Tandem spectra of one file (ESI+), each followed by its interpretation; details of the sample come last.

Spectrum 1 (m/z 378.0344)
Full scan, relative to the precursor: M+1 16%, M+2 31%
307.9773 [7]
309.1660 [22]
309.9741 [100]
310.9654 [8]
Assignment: Reads as inorganic or metal-containing ion. Elutes at 38.1 min. CE 35.

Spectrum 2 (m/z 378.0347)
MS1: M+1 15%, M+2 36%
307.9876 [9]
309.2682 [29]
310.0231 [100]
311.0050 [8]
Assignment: Reads as inorganic or metal-containing ion. A better scan would help confirm this. Elutes at 37.8 min. CE 35.

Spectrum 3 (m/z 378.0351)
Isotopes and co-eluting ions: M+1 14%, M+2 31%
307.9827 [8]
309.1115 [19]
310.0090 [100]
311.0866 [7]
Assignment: Reads as inorganic or metal-containing ion. A better scan would help confirm this. Elutes at 37.9 min. CE 35.

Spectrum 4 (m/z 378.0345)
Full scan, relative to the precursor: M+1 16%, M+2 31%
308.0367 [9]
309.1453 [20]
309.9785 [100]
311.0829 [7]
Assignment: Reads as inorganic or metal-containing ion. A better scan would help confirm this. Elutes at 37.7 min. CE 35.

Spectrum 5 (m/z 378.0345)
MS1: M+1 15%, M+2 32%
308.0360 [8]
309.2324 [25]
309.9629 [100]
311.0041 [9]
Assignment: Reads as inorganic or metal-containing ion. Elutes at 37.8 min. CE 35.

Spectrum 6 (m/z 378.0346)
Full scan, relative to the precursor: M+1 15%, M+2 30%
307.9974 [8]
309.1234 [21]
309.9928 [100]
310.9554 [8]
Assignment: Reads as inorganic or metal-containing ion. A better scan would help confirm this. Elutes at 37.9 min. CE 35.

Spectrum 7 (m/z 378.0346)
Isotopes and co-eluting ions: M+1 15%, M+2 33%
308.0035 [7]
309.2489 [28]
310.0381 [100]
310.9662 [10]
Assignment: Reads as inorganic or metal-containing ion. A better scan would help confirm this. Elutes at 38.0 min. CE 35.

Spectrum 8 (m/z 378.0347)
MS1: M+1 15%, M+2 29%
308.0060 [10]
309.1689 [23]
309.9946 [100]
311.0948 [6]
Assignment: Reads as inorganic or metal-containing ion. A better scan would help confirm this. Elutes at 38.1 min. CE 35.

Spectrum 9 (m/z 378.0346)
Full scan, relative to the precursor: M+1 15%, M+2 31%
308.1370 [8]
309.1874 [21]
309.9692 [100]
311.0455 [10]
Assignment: Reads as inorganic or metal-containing ion. A better scan would help confirm this. Elutes at 37.7 min. CE 35.

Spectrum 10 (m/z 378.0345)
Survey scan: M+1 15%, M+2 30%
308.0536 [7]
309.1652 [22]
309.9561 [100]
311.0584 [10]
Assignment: Reads as inorganic or metal-containing ion. A better scan would help confirm this. Elutes at 37.7 min. CE 35.

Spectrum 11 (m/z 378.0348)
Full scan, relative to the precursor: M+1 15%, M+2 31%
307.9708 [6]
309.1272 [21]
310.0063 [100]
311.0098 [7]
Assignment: Reads as inorganic or metal-containing ion. A better scan would help confirm this. Elutes at 37.8 min. CE 35.

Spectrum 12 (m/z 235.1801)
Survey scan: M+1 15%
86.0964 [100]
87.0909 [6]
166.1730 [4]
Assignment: Best ion formula, uncertain: C14H23N2O+. Elutes at 38.1 min. CE 35.
Annotated peaks: 86.0964: C5H12N+ loss of C9H11NO; 87.0909: C4H11N2+ loss of C10H12O

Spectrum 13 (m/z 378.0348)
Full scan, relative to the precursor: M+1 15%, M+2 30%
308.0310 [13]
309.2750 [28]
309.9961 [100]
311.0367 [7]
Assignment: Reads as inorganic or metal-containing ion. A better scan would help confirm this. Elutes at 38.1 min. CE 35.

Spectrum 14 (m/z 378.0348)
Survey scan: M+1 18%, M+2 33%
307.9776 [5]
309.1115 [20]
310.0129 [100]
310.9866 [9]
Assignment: Reads as inorganic or metal-containing ion. A better scan would help confirm this. Elutes at 38.0 min. CE 35.

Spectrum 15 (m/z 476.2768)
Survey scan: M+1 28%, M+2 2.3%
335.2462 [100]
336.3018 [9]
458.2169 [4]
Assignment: Best ion formula, uncertain: C23H43NO7P+. A better scan would help confirm this. Elutes at 37.9 min. CE 35.

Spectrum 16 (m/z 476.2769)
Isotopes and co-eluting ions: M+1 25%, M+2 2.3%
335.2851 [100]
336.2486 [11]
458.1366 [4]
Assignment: Best ion formula, uncertain: C23H43NO7P+. A better scan would help confirm this. Elutes at 38.0 min. CE 35.

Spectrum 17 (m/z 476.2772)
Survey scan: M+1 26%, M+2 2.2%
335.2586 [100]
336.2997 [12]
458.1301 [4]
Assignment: Best ion formula, uncertain: C23H43NO7P+. A better scan would help confirm this. Elutes at 37.9 min. CE 35.
Annotated peaks: 335.2586: C21H35O3+ loss of C2H8NO4P

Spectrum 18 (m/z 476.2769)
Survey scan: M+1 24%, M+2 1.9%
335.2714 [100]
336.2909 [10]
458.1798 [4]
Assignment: A weak lead: LPE 18:3, C23H42NO7P, [M+H]+. A better scan would help confirm this. Elutes at 38.0 min. CE 35.
Annotated peaks: 335.2714: C18H40O3P+ loss of C5H3NO4; 336.2909: C21H38NO2+ loss of C2H5O5P

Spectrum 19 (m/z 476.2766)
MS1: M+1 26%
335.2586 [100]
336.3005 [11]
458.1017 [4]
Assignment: Best ion formula, uncertain: C23H43NO7P+. Likely class: Glycerophospholipids. Elutes at 37.9 min. CE 35.
Annotated peaks: 335.2586: C21H35O3+ loss of C2H8NO4P

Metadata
Listed for the study as a whole: Jatropha curcas, blank sample
MS platform: LTQ-Orbitrap XL (Thermo Fisher Scientific)
Run details: isolate: KDRI2022_SE15_JC0001; dev stage: stage 1 (female flower-buds); tissue: fruit; organism: Jatropha curcas
Data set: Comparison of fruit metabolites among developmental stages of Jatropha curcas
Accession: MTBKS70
